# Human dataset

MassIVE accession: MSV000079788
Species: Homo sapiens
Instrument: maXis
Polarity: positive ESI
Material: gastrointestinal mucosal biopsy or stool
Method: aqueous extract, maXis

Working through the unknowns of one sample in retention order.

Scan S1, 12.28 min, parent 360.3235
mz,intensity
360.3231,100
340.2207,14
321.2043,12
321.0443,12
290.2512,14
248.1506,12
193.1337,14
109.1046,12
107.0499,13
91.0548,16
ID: Composition C22H43NNaO+; not identified further. Another ion of the same compound would help confirm this. Some main peaks are unassigned, so the spectrum may be mixed.

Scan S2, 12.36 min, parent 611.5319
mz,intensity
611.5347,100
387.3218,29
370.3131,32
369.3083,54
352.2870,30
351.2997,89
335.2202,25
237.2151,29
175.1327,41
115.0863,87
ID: Composition C36H71N2O5+; not identified further. This scan alone may not settle the call.

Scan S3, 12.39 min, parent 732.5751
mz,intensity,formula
714.4782,16,
713.4810,19,
415.3019,35,
414.2968,100,
339.2665,32,C24H35O+
321.2562,13,C24H33+
215.1820,13,
175.1325,14,C9H19O3+
158.0784,13,
135.1177,13,C10H15+
ID: Tentative composition C44H78NO7+. This scan alone may not settle the call. (p = 0.81)

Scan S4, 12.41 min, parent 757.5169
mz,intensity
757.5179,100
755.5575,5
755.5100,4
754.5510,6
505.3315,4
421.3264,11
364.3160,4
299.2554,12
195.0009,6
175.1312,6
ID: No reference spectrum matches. Formula: undetermined.

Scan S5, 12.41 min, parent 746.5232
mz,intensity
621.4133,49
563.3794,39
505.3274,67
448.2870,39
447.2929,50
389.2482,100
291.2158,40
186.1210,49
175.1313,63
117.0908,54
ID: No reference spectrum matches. Formula: undetermined.

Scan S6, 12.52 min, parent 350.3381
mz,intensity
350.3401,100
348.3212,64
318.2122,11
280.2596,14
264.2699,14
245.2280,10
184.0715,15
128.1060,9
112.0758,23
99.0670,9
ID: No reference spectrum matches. Formula: undetermined. Low-mass fragments fit 112.0758 C6H10NO+.

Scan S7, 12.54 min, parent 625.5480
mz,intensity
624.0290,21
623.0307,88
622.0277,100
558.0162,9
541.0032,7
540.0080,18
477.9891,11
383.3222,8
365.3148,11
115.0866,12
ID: Composition C37H73N2O5+; not identified further. Some main peaks are unassigned, so the spectrum may be mixed.

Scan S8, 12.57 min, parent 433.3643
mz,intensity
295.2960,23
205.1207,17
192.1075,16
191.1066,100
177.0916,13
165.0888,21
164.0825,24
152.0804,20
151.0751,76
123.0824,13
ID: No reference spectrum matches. Tentative formulas, best first: C28H49O3+ (45% of fragment height); C23H49N2O5+ (40% of fragment height). The first would be C28H48O3 as [M+H]+. Under C28H49O3+: assigned ions: 191.1066 C12H15O2+, 177.0916 C11H13O2+, 151.0751 C9H11O2+.

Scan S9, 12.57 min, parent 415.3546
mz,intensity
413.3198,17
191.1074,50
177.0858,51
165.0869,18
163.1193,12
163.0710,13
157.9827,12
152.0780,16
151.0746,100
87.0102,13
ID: Tentative composition C28H47O2+. Some main peaks are unassigned, so the spectrum may be mixed.

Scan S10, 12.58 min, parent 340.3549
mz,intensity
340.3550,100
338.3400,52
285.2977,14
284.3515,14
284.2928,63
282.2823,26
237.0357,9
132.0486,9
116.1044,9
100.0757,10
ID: Tentative composition C22H46NO+. This scan alone may not settle the call.

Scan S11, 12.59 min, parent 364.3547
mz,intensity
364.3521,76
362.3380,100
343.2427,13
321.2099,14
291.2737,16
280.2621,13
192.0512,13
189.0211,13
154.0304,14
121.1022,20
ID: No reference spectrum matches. Formula: undetermined.

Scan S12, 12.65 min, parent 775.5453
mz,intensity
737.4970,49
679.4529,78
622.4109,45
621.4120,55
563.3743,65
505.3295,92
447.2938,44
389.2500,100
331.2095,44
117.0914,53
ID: Tentative composition C42H80O10P+. This scan alone may not settle the call.

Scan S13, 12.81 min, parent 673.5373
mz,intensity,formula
373.2696,7,
357.2752,15,
356.2643,27,
355.2615,100,C24H35O2+
338.2535,12,
337.2506,29,C24H33O+
319.2386,6,
310.2601,8,
309.2562,48,C23H33+
245.1533,13,C16H21O2+
ID: Tentative composition C42H73O6+. Another ion of the same compound would help confirm this. (p = 0.68)

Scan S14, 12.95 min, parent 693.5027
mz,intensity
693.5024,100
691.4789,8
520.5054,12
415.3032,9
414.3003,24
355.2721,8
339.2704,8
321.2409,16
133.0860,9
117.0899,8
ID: Composition C42H70NaO6+; not identified further. Another ion of the same compound would help confirm this.

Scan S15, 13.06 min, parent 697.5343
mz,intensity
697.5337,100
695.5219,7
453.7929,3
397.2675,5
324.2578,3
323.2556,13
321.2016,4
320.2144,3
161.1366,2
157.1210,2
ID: Tentative composition C42H74NaO6+. Another ion of the same compound would help confirm this.

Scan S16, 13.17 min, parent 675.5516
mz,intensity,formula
358.2809,28,
357.2773,100,C24H37O2+
356.2641,12,
355.2622,16,C24H35O2+
339.2673,17,C24H35O+
311.2757,12,
299.2587,34,C18H35O3+
281.2451,16,
253.2534,15,C17H33O+
161.1295,15,
ID: Ion C42H75O6+, likely [M+H]+ of C42H74O6; structure open. Likely class: Steroids and steroid derivatives. This scan alone may not settle the call. (p = 0.82).
Chance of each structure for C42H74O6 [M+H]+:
- CCCCCCC(O)CCCCCCCCCCC(=O)OC1CCC2(C)C(CCC3C2CC(O)C2(C)C(C(C)CCC(=O)O)CCC32)C1 (in silico) (0.07)
- CCCCCCC(O)CCCCCCCCCCC(=O)OC1CCC2(C)C(C1)CC(O)C1C2CCC2(C)C(C(C)CCC(=O)O)CCC12 (in silico) (0.05)
- something else (0.88)

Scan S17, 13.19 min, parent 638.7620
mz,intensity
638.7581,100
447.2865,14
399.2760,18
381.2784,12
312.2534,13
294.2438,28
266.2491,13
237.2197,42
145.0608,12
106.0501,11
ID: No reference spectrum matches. Formula: undetermined. Low-mass fragments fit 145.0608 C5H9N2O3+, 106.0501 C3H8NO3+.

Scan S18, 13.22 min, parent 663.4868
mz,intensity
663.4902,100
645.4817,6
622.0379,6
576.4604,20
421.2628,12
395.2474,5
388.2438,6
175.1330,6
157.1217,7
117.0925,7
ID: Composition C36H68N2NaO7+; not identified further. Another ion of the same compound would help confirm this.

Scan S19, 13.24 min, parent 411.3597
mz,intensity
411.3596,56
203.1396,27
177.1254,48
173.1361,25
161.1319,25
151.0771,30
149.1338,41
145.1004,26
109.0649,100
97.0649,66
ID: Tentative composition C29H47O+. This scan alone may not settle the call. Some main peaks are unassigned, so the spectrum may be mixed.

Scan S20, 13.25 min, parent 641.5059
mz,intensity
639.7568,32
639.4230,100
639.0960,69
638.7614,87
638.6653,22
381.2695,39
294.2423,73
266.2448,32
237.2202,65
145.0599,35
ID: Composition C36H69N2O7+; not identified further. Some main peaks are unassigned, so the spectrum may be mixed.

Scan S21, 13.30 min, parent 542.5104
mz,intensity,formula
526.5086,14,
525.5086,39,
524.5009,100,C33H66NO3+
507.5091,19,
506.4889,14,
272.2524,16,
270.2774,88,C17H36NO+
253.2673,24,
252.2659,43,
240.2692,11,C16H34N+
ID: Tentative composition C33H68NO4+. This scan alone may not settle the call. (p = 0.68)

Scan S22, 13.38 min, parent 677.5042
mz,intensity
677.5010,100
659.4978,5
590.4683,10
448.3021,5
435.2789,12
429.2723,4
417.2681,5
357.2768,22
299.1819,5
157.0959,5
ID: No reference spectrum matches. Formula: undetermined. Losses from the precursor: H2O to 659.4978.

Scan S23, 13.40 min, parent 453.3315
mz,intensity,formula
453.3285,29,C28H46NaO3+ precursor
360.1109,11,
358.3041,10,
325.1476,10,
203.0460,10,
191.0843,10,
189.0472,11,
188.0392,18,
187.0363,100,C9H8NaO3+
121.1240,12,
ID: Tentative composition C28H46NaO3+. Another ion of the same compound would help confirm this. (p = 0.68)

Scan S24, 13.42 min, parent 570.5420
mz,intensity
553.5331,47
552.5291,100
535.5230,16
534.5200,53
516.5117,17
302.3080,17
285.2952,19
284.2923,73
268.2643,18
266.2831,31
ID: Composition C35H72NO4+; not identified further.

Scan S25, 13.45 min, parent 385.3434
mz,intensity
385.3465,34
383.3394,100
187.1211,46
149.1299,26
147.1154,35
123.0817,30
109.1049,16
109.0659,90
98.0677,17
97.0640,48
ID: Composition C27H45O+; not identified further. This scan alone may not settle the call. Some main peaks are unassigned, so the spectrum may be mixed.

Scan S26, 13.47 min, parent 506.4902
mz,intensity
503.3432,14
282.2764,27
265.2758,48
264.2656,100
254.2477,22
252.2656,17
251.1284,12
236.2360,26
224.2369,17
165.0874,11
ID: Tentative composition C33H64NO2+. Some main peaks are unassigned, so the spectrum may be mixed.

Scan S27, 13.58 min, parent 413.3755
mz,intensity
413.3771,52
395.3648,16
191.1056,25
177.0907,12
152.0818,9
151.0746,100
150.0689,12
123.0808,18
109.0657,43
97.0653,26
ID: Tentative composition C29H49O+.

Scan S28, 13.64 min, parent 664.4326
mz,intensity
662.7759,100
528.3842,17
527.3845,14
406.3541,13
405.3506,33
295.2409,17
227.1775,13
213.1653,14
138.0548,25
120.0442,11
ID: Tentative composition C44H58NO4+. This scan alone may not settle the call.

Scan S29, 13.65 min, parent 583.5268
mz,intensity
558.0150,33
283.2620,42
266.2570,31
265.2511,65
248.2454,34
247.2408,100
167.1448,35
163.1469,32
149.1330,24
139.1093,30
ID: Ion C36H71O5+, likely [M+H]+ of C36H70O5; structure open. Some main peaks are unassigned, so the spectrum may be mixed.

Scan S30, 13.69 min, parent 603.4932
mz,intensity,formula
603.4949,100,C36H68NaO5+ precursor
601.6469,5,
601.4775,10,
505.3348,4,
447.2727,5,
421.2551,5,
323.2528,11,
322.2396,24,
321.2390,68,C18H34NaO3+
175.1334,5,C9H19O3+
ID: Ion C36H68NaO5+, likely [M+Na]+ of C36H68O5; structure open. This scan alone may not settle the call. (p = 0.79).
Chance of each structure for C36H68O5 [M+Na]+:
- 12-[(Z,12R)-12-hydroxyoctadec-9-enoyl]oxyoctadecanoic acid, CCCCCCC(O)CC=CCCCCCCCC(=O)OC(CCCCCC)CCCCCCCCCCC(=O)O (0.20)
- [(Z,12R)-12-hydroxyoctadec-9-enoyl] 12-hydroxyoctadecanoate, CCCCCCC(O)CC=CCCCCCCCC(=O)OC(=O)CCCCCCCCCCC(O)CCCCCC (0.06)
- something else (0.74)

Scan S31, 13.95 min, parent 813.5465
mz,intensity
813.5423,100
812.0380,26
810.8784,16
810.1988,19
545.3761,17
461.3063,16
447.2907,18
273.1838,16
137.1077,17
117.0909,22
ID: Tentative composition C44H79NO10P+. What was isolated is the M+1 isotope of that ion.

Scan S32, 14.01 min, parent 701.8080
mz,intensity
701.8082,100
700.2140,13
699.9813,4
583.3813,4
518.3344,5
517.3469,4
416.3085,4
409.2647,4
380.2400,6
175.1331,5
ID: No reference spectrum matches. Formula: undetermined.

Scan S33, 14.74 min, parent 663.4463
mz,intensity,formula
663.4523,22,C42H64O4P+ precursor
608.3943,18,
607.3884,43,C38H56O4P+
552.3275,26,
551.3226,60,
496.2667,23,
495.2643,100,C30H40O4P+
440.2023,13,
439.2019,34,C26H32O4P+
383.1447,12,
ID: Tentatively Tris(2,4-di-tert-butylphenyl)phosphate, CC(C)(C)c1ccc(OP(=O)(Oc2ccc(C(C)(C)C)cc2C(C)(C)C)Oc2ccc(C(C)(C)C)cc2C(C)(C)C)c(C(C)(C)C)c1 (C42H63O4P, [M+H]+). Likely class: Organic phosphoric acids and derivatives. (p = 0.63).
Chance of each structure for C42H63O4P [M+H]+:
- Tris(2,4-di-tert-butylphenyl)phosphate, CC(C)(C)c1ccc(OP(=O)(Oc2ccc(C(C)(C)C)cc2C(C)(C)C)Oc2ccc(C(C)(C)C)cc2C(C)(C)C)c(C(C)(C)C)c1 (0.63)
- something else (0.37)
